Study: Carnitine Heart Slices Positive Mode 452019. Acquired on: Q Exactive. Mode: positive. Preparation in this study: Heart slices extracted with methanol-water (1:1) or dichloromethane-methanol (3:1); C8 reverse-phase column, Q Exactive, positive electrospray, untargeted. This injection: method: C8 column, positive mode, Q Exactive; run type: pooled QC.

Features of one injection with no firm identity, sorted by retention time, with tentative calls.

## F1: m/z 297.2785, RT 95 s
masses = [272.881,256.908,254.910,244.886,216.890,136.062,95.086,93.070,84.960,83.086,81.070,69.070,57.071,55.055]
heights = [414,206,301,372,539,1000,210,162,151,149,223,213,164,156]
The ion is C19H37O2+. Some main peaks are unassigned, so the spectrum may be mixed.

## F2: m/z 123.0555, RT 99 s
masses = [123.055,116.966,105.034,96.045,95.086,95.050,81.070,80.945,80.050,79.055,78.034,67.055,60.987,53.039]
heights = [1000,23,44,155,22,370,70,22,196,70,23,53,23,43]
The ion is C6H7N2O+.

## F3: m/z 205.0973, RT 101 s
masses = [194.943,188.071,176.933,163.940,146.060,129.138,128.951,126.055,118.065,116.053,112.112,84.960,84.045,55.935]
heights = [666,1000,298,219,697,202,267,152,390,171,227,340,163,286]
[M+H]+ of C11H12N2O2; best candidate, uncertain: Tryptophan, NC(Cc1c[nH]c2ccccc12)C(=O)O.
Chance of each structure for C11H12N2O2 [M+H]+: Tryptophan, NC(Cc1c[nH]c2ccccc12)C(=O)O 0.56; none of these 0.44
Annotated peaks: 188.071 C11H10NO2+; 146.060 C9H8NO+; 126.055 C6H8NO2+; 118.065 C8H8N+; 84.045 C4H6NO+

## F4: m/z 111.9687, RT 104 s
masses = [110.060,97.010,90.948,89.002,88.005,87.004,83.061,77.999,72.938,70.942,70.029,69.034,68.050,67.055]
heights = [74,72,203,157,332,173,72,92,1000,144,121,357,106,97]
Formula: undetermined. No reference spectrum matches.

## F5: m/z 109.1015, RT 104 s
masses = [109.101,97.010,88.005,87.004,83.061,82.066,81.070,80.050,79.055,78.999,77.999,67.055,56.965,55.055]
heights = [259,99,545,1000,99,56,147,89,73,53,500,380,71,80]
Tentative composition C8H13+. A better scan would help confirm this. Some main peaks are unassigned, so the spectrum may be mixed.

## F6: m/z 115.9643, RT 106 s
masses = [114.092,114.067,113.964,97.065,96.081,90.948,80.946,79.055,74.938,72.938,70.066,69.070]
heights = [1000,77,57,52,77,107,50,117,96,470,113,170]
Formula: undetermined. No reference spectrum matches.

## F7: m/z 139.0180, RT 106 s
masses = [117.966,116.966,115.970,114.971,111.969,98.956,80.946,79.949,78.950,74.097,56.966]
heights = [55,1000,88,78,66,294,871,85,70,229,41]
Reads as inorganic or metal-containing ion.

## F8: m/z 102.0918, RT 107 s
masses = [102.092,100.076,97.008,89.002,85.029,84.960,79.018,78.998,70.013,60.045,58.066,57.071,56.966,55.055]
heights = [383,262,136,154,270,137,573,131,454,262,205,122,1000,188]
Tentative composition C5H12NO+. Some main peaks are unassigned, so the spectrum may be mixed.

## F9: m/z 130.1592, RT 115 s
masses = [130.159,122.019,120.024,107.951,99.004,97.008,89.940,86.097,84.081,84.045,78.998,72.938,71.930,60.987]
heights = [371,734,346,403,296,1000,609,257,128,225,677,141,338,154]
Tentative composition C8H20N+. Some main peaks are unassigned, so the spectrum may be mixed.

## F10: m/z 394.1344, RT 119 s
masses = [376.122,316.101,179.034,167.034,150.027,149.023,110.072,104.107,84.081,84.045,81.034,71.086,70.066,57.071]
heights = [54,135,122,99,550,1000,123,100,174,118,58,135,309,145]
C15H24NO11+; most likely C15H23NO11 as [M+H]+. No structure assigned. A better scan would help confirm this.
Annotated peaks: 179.034 C9H7O4+; 167.034 C8H7O4+; 149.023 C8H5O3+; 104.107 C5H14NO+; 84.081 C5H10N+; 84.045 C4H6NO+; 81.034 C5H5O+; 71.086 C5H11+; 70.066 C4H8N+; 57.071 C4H9+

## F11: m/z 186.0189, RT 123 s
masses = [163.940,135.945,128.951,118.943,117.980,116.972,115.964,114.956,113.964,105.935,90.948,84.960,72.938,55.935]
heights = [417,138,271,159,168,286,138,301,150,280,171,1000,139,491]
Reads as inorganic or metal-containing ion.

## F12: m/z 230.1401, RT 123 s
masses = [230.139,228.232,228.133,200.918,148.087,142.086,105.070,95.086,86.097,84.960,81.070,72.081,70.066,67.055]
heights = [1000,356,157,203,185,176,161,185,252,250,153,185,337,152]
Tentative composition C11H20NO4+.
Annotated peaks: 230.139 C11H20NO4+ (precursor); 142.086 C7H12NO2+; 105.070 C8H9+; 95.086 C7H11+; 86.097 C5H12N+; 81.070 C6H9+; 72.081 C4H10N+; 70.066 C4H8N+; 67.055 C5H7+

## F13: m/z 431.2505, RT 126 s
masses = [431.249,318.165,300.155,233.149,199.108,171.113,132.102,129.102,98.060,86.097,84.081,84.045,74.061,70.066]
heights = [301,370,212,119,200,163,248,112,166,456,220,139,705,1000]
C19H35N4O7+; most likely C19H34N4O7 as [M+H]+. No structure assigned.
Chance of each structure for C19H34N4O7 [M+H]+: CCC(C)C(NC(=O)C(NC(=O)C1CCCN1C(=O)C(N)C(C)O)C(C)O)C(=O)O (in silico) 0.07; CC(C)CC(NC(=O)C(NC(=O)C1CCCN1C(=O)C(N)C(C)O)C(C)O)C(=O)O (in silico) 0.06; none of these 0.87
Annotated peaks: 431.249 C19H35N4O7+ (precursor); 318.165 C13H24N3O6+; 300.155 C13H22N3O5+; 233.149 C10H21N2O4+; 199.108 C9H15N2O3+; 171.113 C8H15N2O2+; 132.102 C6H14NO2+; 129.102 C6H13N2O+; 98.060 C5H8NO+; 86.097 C5H12N+; 84.081 C5H10N+; 84.045 C4H6NO+; 74.061 C3H8NO+; 70.066 C4H8N+

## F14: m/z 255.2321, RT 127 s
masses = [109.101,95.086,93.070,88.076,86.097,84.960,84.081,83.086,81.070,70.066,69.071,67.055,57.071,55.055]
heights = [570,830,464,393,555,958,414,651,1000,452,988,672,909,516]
Fragments with one fitting formula: 109.101 C8H13+, 95.086 C7H11+, 83.086 C6H11+, 81.070 C6H9+, 69.071 C5H9+, 67.055 C5H7+, 57.071 C4H9+, 55.055 C4H7+. Formula: undetermined. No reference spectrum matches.

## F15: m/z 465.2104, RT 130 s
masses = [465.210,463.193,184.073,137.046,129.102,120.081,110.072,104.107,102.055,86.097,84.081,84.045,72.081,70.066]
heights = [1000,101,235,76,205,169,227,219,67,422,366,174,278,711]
Fragments with one fitting formula: 120.081 C8H10N+, 110.072 C5H8N3+, 104.107 C5H14NO+, 102.055 C4H8NO2+, 86.097 C5H12N+, 84.081 C5H10N+, 84.045 C4H6NO+, 72.081 C4H10N+, 70.066 C4H8N+. Formula: undetermined. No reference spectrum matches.

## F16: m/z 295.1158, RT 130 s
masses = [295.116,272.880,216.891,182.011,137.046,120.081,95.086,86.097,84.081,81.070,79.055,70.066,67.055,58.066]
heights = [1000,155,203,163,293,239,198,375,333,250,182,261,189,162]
Fragments with one fitting formula: 120.081 C8H10N+, 95.086 C7H11+, 86.097 C5H12N+, 84.081 C5H10N+, 81.070 C6H9+, 79.055 C6H7+, 70.066 C4H8N+, 67.055 C5H7+, 58.066 C3H8N+. Formula: undetermined. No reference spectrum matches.

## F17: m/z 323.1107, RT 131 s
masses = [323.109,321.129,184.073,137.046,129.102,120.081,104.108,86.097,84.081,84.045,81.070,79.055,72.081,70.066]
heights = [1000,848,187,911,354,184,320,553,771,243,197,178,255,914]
Fragments with one fitting formula: 120.081 C8H10N+, 104.108 C5H14NO+, 86.097 C5H12N+, 84.081 C5H10N+, 84.045 C4H6NO+, 81.070 C6H9+, 79.055 C6H7+, 72.081 C4H10N+, 70.066 C4H8N+. Formula: undetermined. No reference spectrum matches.

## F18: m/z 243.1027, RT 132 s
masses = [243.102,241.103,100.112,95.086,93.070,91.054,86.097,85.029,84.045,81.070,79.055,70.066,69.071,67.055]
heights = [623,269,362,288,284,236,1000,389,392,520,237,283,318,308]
Fragments with one fitting formula: 100.112 C6H14N+, 95.086 C7H11+, 93.070 C7H9+, 91.054 C7H7+, 86.097 C5H12N+, 85.029 C4H5O2+, 84.045 C4H6NO+, 81.070 C6H9+, 79.055 C6H7+, 70.066 C4H8N+, 69.071 C5H9+, 67.055 C5H7+. Formula: undetermined. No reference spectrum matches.

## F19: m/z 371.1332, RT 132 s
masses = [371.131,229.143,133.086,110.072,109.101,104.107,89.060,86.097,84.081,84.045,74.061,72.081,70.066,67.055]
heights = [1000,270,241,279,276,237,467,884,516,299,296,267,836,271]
Fragments with one fitting formula: 110.072 C5H8N3+, 109.101 C8H13+, 104.107 C5H14NO+, 89.060 C4H9O2+, 86.097 C5H12N+, 84.081 C5H10N+, 84.045 C4H6NO+, 74.061 C3H8NO+, 72.081 C4H10N+, 70.066 C4H8N+, 67.055 C5H7+. Formula: undetermined. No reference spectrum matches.

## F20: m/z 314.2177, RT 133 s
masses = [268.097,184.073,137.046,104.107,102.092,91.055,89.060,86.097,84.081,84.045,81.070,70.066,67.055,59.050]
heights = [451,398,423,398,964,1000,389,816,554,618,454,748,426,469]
Fragments with one fitting formula: 104.107 C5H14NO+, 102.092 C5H12NO+, 91.055 C7H7+, 89.060 C4H9O2+, 86.097 C5H12N+, 84.081 C5H10N+, 84.045 C4H6NO+, 81.070 C6H9+, 70.066 C4H8N+, 67.055 C5H7+, 59.050 C3H7O+. Formula: undetermined. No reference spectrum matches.

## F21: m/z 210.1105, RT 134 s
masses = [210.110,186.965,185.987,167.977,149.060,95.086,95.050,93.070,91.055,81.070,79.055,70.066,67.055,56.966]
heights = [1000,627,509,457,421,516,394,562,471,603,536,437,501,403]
Tentative composition C9H17NNaO3+. Another ion of the same compound would help confirm this.
Annotated peaks: 210.110 C9H17NNaO3+ (precursor); 95.086 C7H11+; 95.050 C6H7O+; 93.070 C7H9+; 91.055 C7H7+; 81.070 C6H9+; 79.055 C6H7+; 70.066 C4H8N+; 67.055 C5H7+

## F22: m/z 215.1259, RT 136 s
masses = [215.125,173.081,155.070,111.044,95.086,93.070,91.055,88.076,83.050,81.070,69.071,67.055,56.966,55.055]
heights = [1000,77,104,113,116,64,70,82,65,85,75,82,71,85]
Precursor loses C3H6 to 173.081. Formula: undetermined. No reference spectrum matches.

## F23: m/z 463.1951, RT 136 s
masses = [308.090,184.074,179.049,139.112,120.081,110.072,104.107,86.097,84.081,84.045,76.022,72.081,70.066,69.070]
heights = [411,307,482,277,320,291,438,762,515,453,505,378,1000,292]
Fragments with one fitting formula: 120.081 C8H10N+, 110.072 C5H8N3+, 104.107 C5H14NO+, 86.097 C5H12N+, 84.081 C5H10N+, 84.045 C4H6NO+, 72.081 C4H10N+, 70.066 C4H8N+, 69.070 C5H9+. Candidate ion formulas, none certain: C18H32N4O8P+ (score 0.16, explains 90%). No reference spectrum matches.

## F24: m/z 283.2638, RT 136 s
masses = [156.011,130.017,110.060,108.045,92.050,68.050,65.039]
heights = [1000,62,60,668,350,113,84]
The ion is C18H35O2+. A better scan would help confirm this. Some main peaks are unassigned, so the spectrum may be mixed.

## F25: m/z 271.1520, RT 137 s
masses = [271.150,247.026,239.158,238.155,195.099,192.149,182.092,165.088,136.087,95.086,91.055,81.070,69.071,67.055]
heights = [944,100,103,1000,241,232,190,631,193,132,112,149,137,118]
Fragments with one fitting formula: 136.087 C7H10N3+, 95.086 C7H11+, 91.055 C7H7+, 81.070 C6H9+, 69.071 C5H9+, 67.055 C5H7+. Formula: undetermined. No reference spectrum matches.

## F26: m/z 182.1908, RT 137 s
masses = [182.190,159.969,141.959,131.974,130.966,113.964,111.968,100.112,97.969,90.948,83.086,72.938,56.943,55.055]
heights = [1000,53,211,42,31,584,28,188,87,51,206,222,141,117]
The ion is C12H24N+.

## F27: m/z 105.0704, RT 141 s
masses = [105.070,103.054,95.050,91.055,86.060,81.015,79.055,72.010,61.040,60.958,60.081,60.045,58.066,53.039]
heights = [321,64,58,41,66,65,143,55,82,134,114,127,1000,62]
Fragments with one fitting formula: 103.054 C8H7+, 79.055 C6H7+, 53.039 C4H5+. Formula: undetermined. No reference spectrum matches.

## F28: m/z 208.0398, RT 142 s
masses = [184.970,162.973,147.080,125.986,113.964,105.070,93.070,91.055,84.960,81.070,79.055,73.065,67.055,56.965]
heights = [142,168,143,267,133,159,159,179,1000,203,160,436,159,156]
Fragments with one fitting formula: 73.065 C4H9O+. Formula: undetermined. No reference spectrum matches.

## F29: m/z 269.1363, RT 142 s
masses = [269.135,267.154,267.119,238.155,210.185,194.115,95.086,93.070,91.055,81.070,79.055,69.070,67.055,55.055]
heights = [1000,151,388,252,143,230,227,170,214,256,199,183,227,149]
Fragments with one fitting formula: 95.086 C7H11+, 93.070 C7H9+, 91.055 C7H7+, 81.070 C6H9+, 79.055 C6H7+, 69.070 C5H9+, 67.055 C5H7+, 55.055 C4H7+. Formula: undetermined. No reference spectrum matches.
